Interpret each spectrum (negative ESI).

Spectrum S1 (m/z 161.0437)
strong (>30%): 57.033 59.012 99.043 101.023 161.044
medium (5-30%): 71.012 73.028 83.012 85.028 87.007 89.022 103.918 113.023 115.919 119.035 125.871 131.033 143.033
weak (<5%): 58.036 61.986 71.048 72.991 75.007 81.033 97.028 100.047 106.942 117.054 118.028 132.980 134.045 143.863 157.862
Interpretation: Neutral losses: CH2O to 131.033, C2H4O2 to 101.023. Elutes at 4.5 min. CE 30.

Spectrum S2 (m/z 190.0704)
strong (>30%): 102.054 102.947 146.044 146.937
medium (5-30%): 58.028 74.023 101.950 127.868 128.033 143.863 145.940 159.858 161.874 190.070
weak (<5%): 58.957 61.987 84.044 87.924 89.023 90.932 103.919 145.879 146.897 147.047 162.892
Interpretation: Ion formula probably C7H12NO5-. Some main peaks are unassigned, so the spectrum may be mixed. Elutes at 4.5 min. CE 30.

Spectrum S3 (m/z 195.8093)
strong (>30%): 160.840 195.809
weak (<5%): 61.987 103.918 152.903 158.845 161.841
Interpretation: Likely inorganic or metal-containing ion. Elutes at 4.7 min. CE 30.

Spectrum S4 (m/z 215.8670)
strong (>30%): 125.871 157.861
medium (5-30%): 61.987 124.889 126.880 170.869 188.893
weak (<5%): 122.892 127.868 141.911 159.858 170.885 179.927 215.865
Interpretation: Likely inorganic or metal-containing ion. Elutes at 4.7 min. CE 30.

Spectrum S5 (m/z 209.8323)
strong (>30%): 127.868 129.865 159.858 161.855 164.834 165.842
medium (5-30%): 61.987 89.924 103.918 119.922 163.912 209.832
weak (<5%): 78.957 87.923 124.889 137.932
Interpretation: Likely inorganic or metal-containing ion. Elutes at 4.8 min. CE 30.

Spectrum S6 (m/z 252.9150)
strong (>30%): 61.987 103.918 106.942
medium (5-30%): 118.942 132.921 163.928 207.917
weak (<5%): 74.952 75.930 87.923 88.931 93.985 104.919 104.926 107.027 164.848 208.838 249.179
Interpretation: Likely inorganic or metal-containing ion. Elutes at 4.8 min. CE 30.

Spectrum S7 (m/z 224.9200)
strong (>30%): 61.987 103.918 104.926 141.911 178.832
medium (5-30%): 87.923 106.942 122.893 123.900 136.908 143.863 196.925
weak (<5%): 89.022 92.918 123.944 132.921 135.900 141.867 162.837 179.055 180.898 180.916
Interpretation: Likely inorganic or metal-containing ion. The spectrum may be mixed. Elutes at 4.9 min. CE 30.

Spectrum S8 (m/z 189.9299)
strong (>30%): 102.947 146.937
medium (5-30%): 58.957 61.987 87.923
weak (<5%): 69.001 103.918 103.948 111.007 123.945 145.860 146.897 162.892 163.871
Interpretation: Likely inorganic or metal-containing ion. The spectrum may be mixed. Elutes at 5.0 min. CE 30.

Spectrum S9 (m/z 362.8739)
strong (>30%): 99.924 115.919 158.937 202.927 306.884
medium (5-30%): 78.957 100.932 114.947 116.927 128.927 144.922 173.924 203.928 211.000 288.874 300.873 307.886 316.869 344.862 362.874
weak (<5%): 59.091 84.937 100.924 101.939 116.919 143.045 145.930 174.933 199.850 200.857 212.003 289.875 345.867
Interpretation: Likely inorganic or metal-containing ion. Elutes at 5.8 min. CE 30.

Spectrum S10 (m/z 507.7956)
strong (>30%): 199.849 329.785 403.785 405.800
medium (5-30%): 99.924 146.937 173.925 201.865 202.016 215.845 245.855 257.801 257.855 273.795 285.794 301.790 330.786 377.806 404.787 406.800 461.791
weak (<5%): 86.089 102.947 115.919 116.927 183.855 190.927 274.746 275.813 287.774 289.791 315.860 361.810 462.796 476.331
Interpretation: Likely inorganic or metal-containing ion. Elutes at 5.8 min. CE 30.

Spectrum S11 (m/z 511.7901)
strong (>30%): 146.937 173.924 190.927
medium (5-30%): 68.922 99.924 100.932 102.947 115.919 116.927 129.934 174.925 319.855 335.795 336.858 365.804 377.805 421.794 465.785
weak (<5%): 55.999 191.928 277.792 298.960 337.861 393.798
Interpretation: Likely inorganic or metal-containing ion. Elutes at 5.8 min. CE 30.

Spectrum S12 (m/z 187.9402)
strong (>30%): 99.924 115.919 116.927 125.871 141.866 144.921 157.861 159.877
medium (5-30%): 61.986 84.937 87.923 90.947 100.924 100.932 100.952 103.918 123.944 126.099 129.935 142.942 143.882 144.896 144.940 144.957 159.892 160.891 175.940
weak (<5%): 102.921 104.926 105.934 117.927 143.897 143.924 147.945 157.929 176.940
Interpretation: Likely inorganic or metal-containing ion. The spectrum may be mixed. Elutes at 5.8 min. CE 30.

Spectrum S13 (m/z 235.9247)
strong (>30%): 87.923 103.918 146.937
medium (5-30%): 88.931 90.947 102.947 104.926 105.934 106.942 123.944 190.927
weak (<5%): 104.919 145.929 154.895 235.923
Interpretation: Likely inorganic or metal-containing ion. Elutes at 5.8 min. CE 30.

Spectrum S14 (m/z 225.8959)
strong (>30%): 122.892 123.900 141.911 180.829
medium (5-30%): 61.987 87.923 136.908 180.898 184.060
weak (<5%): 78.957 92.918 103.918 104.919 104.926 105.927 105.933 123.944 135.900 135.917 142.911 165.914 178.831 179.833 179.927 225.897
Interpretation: Likely inorganic or metal-containing ion. Elutes at 5.9 min. CE 30.

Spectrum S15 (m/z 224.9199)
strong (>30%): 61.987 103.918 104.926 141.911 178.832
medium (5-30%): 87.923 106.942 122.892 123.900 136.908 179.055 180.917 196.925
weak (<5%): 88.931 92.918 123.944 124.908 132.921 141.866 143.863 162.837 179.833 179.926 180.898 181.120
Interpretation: Likely inorganic or metal-containing ion. Elutes at 6.0 min. CE 30.

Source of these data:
Sample origin: Homo sapiens
Run details: strain: RKO; time: 72 h pyruvate deprivation; treatment: nicotinamide 10 mM for 6 h, then pyruvate deprivation; method: negative mode, HSS T3 reversed phase; genotype: wild type (negative control shRNA); material: colorectal cancer cells
Title: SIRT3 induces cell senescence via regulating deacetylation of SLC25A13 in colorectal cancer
